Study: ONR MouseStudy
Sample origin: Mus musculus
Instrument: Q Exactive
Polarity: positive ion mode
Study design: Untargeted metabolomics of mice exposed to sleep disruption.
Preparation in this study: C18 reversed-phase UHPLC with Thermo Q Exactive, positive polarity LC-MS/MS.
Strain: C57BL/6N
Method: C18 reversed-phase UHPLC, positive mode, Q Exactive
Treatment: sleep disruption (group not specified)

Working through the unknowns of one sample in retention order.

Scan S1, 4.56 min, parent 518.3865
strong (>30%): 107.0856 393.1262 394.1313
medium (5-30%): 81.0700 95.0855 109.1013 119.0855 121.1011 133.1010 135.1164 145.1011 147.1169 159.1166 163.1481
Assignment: Fragments with one fitting formula: 163.1481 C12H19+, 159.1166 C12H15+, 147.1169 C11H15+, 145.1011 C11H13+, 135.1164 C10H15+, 119.0855 C9H11+, 109.1013 C8H13+, 107.0856 C8H11+, 95.0855 C7H11+, 81.0700 C6H9+.

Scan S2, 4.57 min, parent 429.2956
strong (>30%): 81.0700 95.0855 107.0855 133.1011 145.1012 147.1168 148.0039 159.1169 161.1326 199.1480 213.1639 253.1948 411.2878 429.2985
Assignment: Fragments with one fitting formula: 161.1326 C12H17+, 159.1169 C12H15+, 147.1168 C11H15+, 145.1012 C11H13+, 107.0855 C8H11+, 95.0855 C7H11+, 81.0700 C6H9+. Ranked ion formulas (unconfirmed): C25H42NaO4+, score 0.11. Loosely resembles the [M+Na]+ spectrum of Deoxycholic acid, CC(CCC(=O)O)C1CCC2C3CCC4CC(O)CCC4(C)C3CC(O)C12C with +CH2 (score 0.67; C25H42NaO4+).

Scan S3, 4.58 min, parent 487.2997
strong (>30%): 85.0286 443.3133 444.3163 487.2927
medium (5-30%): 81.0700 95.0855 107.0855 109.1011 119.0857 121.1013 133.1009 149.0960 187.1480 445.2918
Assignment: Ion C27H44NaO6+, likely [M+Na]+ of C27H44O6; structure open. This ion alone may not settle the call.
Peak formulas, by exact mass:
81.0700 = C6H9+
85.0286 = C4H5O2+
95.0855 = C7H11+
107.0855 = C8H11+
109.1011 = C8H13+
119.0857 = C9H11+
149.0960 = C10H13O+
187.1480 = C14H19+
443.3133 = C26H44NaO4+ loss of CO2
445.2918 = C25H42NaO5+ loss of C2H2O

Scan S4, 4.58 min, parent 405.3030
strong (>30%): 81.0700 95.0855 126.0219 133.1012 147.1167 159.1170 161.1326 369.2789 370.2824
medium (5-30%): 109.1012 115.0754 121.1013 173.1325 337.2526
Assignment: Best ion formula, uncertain: C21H42NO6+. The selected precursor is its M+1 isotope peak.

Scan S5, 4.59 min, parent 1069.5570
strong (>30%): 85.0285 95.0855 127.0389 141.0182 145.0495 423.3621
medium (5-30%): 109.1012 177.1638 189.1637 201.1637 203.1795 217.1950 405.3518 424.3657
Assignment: [M+H]+ of C54H84O21; probably Soyasaponin bg, CC1=C(O)C(=O)CC(OC2CC(C)(C)CC3C4=CCC5C6(C)CCC(OC7OC(C(=O)O)C(O)C(O)C7OC7OC(CO)C(O)C(O)C7OC7OC(C)C(O)C(O)C7O)C(C)(CO)C6CCC5(C)C4(C)CCC23C)O1 or a near isomer.
Structure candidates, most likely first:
Soyasaponin bg, CC1=C(O)C(=O)CC(OC2CC(C)(C)CC3C4=CCC5C6(C)CCC(OC7OC(C(=O)O)C(O)C(O)C7OC7OC(CO)C(O)C(O)C7OC7OC(C)C(O)C(O)C7O)C(C)(CO)C6CCC5(C)C4(C)CCC23C)O1 as [M+H]+: 0.21
Primulic acid, CC1OC(OC2C(OC3CCC4(C)C(CCC5(C)C4CC=C4C6CC(C)(C)CCC6(CO)C(O)CC45C)C3(C)C)OC(C(=O)O)C(OC3OC(COC4OC(CO)C(O)C(O)C4O)C(O)C(O)C3O)C2O)C(O)C(O)C1O as [M+H-2H2O]+: 0.03
something else: 0.76
Peak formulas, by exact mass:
85.0285 = C4H5O2+
95.0855 = C7H11+
109.1012 = C8H13+
127.0389 = C6H7O3+
141.0182 = C6H5O4+
145.0495 = C6H9O4+
177.1638 = C13H21+
189.1637 = C14H21+
201.1637 = C15H21+
203.1795 = C15H23+
217.1950 = C16H25+
405.3518 = C30H45+
423.3621 = C30H47O+

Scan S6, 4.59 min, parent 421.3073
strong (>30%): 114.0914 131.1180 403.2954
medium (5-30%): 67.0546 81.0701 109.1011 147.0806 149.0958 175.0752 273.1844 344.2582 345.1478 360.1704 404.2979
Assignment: Ion C24H41N2O4+, likely [M+H]+ of C24H40N2O4; structure open. A better scan would help confirm this.
Peak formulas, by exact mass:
67.0546 = C5H7+
81.0701 = C6H9+
109.1011 = C8H13+
114.0914 = C6H12NO+
131.1180 = C6H15N2O+
147.0806 = C10H11O+
149.0958 = C10H13O+
175.0752 = C11H11O2+
273.1844 = C18H25O2+
344.2582 = C22H34NO2+ loss of C2H7NO2
403.2954 = C24H39N2O3+ loss of H2O

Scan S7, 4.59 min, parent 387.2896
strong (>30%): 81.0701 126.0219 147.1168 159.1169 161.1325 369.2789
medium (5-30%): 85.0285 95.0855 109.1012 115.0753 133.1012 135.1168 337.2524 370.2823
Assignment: Ion formula C25H39O3+; adduct and structure open. Class: Steroids and steroid derivatives.
Peak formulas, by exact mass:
81.0701 = C6H9+
85.0285 = C4H5O2+
95.0855 = C7H11+
109.1012 = C8H13+
115.0753 = C6H11O2+
135.1168 = C10H15+
147.1168 = C11H15+
159.1169 = C12H15+
161.1325 = C12H17+
337.2524 = C24H33O+ loss of CH6O2
369.2789 = C25H37O2+ loss of H2O

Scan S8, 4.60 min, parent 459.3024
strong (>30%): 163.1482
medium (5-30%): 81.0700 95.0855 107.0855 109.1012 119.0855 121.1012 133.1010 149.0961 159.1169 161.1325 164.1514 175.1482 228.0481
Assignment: Fragments with one fitting formula: 163.1482 C12H19+, 161.1325 C12H17+, 159.1169 C12H15+, 149.0961 C10H13O+, 119.0855 C9H11+, 109.1012 C8H13+, 107.0855 C8H11+, 95.0855 C7H11+, 81.0700 C6H9+.
